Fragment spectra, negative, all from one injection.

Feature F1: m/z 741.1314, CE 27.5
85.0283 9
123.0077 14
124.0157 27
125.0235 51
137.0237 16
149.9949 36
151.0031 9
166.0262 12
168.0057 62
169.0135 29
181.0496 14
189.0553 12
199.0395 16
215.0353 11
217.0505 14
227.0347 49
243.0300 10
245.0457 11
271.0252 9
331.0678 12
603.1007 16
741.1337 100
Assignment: By mass alone: 166.0262 C6H4N3O3-.

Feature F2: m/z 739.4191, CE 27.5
78.9578 100
96.9685 8
152.9949 57 C3H6O5P-
195.1384 10 C12H19O2-
223.1338 5 C13H19O3-
291.1968 8 C18H27O3-
293.2123 24 C18H29O3-
309.2069 11 C18H29O4-
429.2050 19 C21H34O7P-
445.1993 30 C21H34O8P-
447.2139 5
463.2099 9 C21H36O9P-
739.4200 47 C39H64O11P- (precursor)
Assignment: Tentative composition C39H64O11P-. Estimated probability 0.63.

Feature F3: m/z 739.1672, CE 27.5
57.0332 20
59.0126 11
83.0128 12
125.0235 100
137.0235 68 C7H5O3-
165.0186 15 C8H5O4-
225.0556 17 C14H9O3-
241.0503 33 C14H9O4-
253.0507 23 C15H9O4-
265.0504 11 C16H9O4-
269.0456 19 C15H9O5-
281.0459 27 C16H9O5-
303.0657 15 C19H11O4-
321.0768 22 C19H13O5-
345.0779 14 C21H13O5-
389.0667 23 C22H13O7-
407.0774 16 C22H15O8-
419.0762 15 C23H15O8-
425.0877 11 C22H17O9-
527.0968 11
545.1093 33 C29H21O11- (loss of C10H10O4)
563.1205 25 C29H23O12- (loss of C10H8O3)
Assignment: Ion formula C39H31O15-; adduct and structure open. Class: Flavonoids. Estimated probability 0.93.

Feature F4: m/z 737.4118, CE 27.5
59.0125 8
69.0333 5
71.0125 7
89.0231 3
101.0233 3
113.0232 3
151.1116 3
161.0967 4 C11H13O-
179.1070 9 C11H15O2-
197.1177 47 C11H17O3-
207.1022 4 C12H15O3-
209.1176 4 C12H17O3-
253.0914 5
277.2172 64 C18H29O2-
278.2206 5
293.2124 4 C18H29O3-
737.4115 100 C39H61O13- (precursor)
Assignment: C39H61O13-; most likely C39H62O13 as [M-H]-. No structure assigned. Estimated probability 0.76.

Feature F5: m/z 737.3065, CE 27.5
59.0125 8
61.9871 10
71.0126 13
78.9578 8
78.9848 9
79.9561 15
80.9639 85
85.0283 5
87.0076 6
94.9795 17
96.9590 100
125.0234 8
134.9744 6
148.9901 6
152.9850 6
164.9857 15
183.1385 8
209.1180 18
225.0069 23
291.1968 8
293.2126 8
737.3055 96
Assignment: Tentative composition C33H53O16S-.

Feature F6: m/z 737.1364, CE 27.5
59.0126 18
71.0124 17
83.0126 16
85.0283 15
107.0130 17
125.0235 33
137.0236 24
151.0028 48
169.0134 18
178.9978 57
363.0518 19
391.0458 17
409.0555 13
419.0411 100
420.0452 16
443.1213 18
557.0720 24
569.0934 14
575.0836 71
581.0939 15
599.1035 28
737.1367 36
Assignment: Precursor loses C6H10O5 to 575.0836, C6H12O6 to 557.0720.

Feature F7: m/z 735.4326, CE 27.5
59.0125 7
71.0126 4
167.1071 4 C10H15O2-
179.1435 4 C12H19O-
195.1385 17 C12H19O2-
205.1228 10 C13H17O2-
223.1336 100 C13H19O3-
224.1371 7
253.0927 17 C9H17O8-
275.2017 5 C18H27O2-
293.2124 80 C18H29O3-
294.2157 7
459.2245 8 C22H35O10-
Assignment: Tentative composition C40H63O12-. Estimated probability 0.51.

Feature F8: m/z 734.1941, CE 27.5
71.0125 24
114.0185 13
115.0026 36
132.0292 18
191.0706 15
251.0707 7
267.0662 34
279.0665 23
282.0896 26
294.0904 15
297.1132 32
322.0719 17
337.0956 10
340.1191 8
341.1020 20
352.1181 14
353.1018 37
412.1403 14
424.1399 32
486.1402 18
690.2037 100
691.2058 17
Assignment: Precursor loses CO2 to 690.2037.

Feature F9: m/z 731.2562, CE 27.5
59.0125 6
87.0076 98
125.0234 9
137.0235 29
151.0027 7
151.0388 6
165.0185 100 C8H5O4-
166.0262 25
179.0343 25 C9H7O4-
180.0420 53 C9H8O4-•
181.0500 30 C9H9O4-
194.0578 7
195.0657 66 C10H11O4-
209.0815 35 C11H13O4-
210.0530 10
211.0601 7
225.0764 42 C11H13O5-
417.1557 28 C22H25O8-
505.1707 10 C25H29O11-
595.2181 29 C32H35O11- (loss of C4H8O5)
643.2379 15
731.2554 11 C36H43O16- (precursor)
Assignment: Tentative composition C36H43O16-. Estimated probability 0.83.

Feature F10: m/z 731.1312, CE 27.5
125.0234 100
168.0055 5
169.0134 44 C7H5O5-
287.0779 13 C12H15O8-
313.0564 11 C13H13O9-
331.0678 7 C13H15O10-
439.0879 63 C19H19O12-
440.0903 7
643.1492 10
Assignment: Tentative composition C29H31O22-. Estimated probability 0.83.

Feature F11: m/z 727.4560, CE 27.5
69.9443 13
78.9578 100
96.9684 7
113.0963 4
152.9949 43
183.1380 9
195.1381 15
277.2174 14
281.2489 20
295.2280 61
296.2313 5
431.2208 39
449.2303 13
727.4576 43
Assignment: Ion formula C39H68O10P-; adduct and structure open.

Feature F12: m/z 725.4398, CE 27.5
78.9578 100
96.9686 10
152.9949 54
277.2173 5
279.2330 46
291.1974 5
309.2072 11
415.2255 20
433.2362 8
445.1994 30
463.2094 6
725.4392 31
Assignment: Ion formula C39H66O10P-; adduct and structure open.

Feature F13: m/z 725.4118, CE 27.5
59.0126 8
111.0806 5
169.1224 8
197.1178 100 C11H17O3-
198.1211 5
235.0819 4 C9H15O7-
253.0927 10 C9H17O8-
291.1965 11 C18H27O3-
309.2071 26 C18H29O4-
Assignment: Tentative composition C38H61O13-. Estimated probability 0.51.

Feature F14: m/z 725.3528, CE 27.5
59.0126 17
71.0125 11
78.9574 6
80.9637 9
82.9597 5
85.0281 8
101.0232 7
113.0234 6
125.0233 8
171.1010 7
209.1177 100 C12H17O3-
210.1209 5
211.1335 79 C12H19O3-
225.1122 5
227.1288 25 C12H19O4-
235.0818 7 C9H15O7-
253.0937 9 C9H17O8-
397.1338 6
445.2085 9 C21H33O10-
447.2224 6 C21H35O10-
639.3332 5
725.3439 35 C34H58ClO14- (precursor)
Assignment: Tentative composition C34H58ClO14-. Estimated probability 0.51.

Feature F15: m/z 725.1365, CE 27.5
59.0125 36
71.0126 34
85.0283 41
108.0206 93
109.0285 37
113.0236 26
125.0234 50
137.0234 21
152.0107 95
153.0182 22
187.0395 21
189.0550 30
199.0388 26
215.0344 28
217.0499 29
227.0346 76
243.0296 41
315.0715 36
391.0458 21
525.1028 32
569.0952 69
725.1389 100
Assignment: By mass alone: 108.0206 C4H2N3O-.

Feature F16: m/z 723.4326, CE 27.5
59.0125 8
71.0126 6
101.0232 5
165.1277 9 C11H17O-
183.1383 73 C11H19O2-
209.1175 7 C12H17O3-
227.1286 5 C12H19O4-
253.0920 6
277.2173 100 C18H29O2-
278.2210 9
723.4322 52 C39H63O12- (precursor)
Assignment: Tentative composition C39H63O12-. Estimated probability 0.50.

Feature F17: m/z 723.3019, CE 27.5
78.9577 6
151.0028 13
178.9975 6
209.1177 19 C12H17O3-
211.1336 5 C12H19O3-
226.0264 6
227.0345 6 C13H7O4-
243.0296 24 C13H7O5-
254.0216 6
255.0293 27
271.0248 100
272.0296 13
277.2166 7 C18H29O2-
293.2128 5 C18H29O3-
300.0274 87 C15H8O7-•
301.0343 38
723.3019 77 C39H47O13- (precursor)
Assignment: Likely CCC=CCC=CCC=CCCCCCCCC(=O)OCC1OC(Oc2c(-c3ccc(O)c(O)c3)oc3cc(O)cc(O)c3c2=O)C(O)C(O)C1O or a close isomer (C39H48O13, [M-H]-). Estimated probability 0.72.
Structure candidates for C39H48O13 [M-H]-, most likely first: CCC=CCC=CCC=CCCCCCCCC(=O)OCC1OC(Oc2c(-c3ccc(O)c(O)c3)oc3cc(O)cc(O)c3c2=O)C(O)C(O)C1O 0.72; something else 0.28

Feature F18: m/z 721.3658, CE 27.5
59.0125 16
71.0126 17
75.0075 5
83.0490 7
85.0283 5
99.0076 19
101.0231 6
113.0235 8 C5H5O3-
125.0233 6
125.0961 8
163.1122 13 C11H15O-
181.1228 19 C11H17O2-
199.1333 24 C11H19O3-
207.1021 34 C12H15O3-
209.1177 72 C12H17O3-
225.1128 67 C12H17O4-
227.1284 10 C12H19O4-
243.1233 15 C12H19O5-
461.2031 10 C21H33O11-
689.3388 100 C33H53O15- (loss of CH4O)
690.3416 15
721.3670 42 C34H57O16- (precursor)
Assignment: C34H57O16-; most likely C34H58O16 as [M-H]-. No structure assigned. Estimated probability 0.80.

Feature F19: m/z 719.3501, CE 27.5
59.0126 9
61.9871 15
69.0333 5
71.0126 8
83.0490 7
89.0234 6
113.0233 5
125.0962 4
161.0962 4
163.1122 5 C11H15O-
179.1070 9 C11H15O2-
197.1178 76 C11H17O3-
209.1180 76 C12H17O3-
210.1213 5
227.1287 7 C12H19O4-
687.3234 100 C33H51O15- (loss of CH4O)
688.3271 19
719.3497 18 C34H55O16- (precursor)
Assignment: Tentative composition C34H55O16-. Estimated probability 0.59.

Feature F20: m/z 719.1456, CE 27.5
59.0125 10
125.0234 100
169.0134 76 C7H5O5-
187.0394 36 C11H7O3-
188.0471 38 C11H8O3-•
215.0348 6 C12H7O4-
216.0421 36 C12H8O4-•
229.0861 12
239.0710 12 C15H11O3-
257.0818 73 C15H13O4-
258.0843 5
283.0609 11 C16H11O5-
287.0775 5 C12H15O8-
301.0716 18 C16H13O6-
313.0565 5 C13H13O9-
331.0670 5 C13H15O10-
445.1141 12 C22H21O10-
489.1043 8 C23H21O12-
571.1464 26 C28H27O13- (loss of C4H4O6)
615.1356 43 C29H27O15- (loss of C3H4O4)
616.1376 8
659.1255 17 C30H27O17- (loss of C2H4O2)
Assignment: Tentative composition C32H31O19-. Estimated probability 0.85.

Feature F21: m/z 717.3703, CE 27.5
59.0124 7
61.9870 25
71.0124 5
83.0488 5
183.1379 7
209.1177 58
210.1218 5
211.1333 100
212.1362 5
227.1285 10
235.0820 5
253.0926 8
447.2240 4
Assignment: No annotation.

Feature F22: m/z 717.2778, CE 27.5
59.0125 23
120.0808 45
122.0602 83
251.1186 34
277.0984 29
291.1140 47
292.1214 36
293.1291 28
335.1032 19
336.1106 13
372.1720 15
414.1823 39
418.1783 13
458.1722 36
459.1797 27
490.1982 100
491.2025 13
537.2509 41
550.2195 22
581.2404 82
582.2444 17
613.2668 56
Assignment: Candidate ion formulas, none certain: C37H41N4O11- (score 0.24, explains 91%).

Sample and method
Organism listed for the study: Indigofera bungeana
MS platform: Q Exactive
Study: Reference metabolome of Indigofera bungeana, several tissues, redundant spectra removed
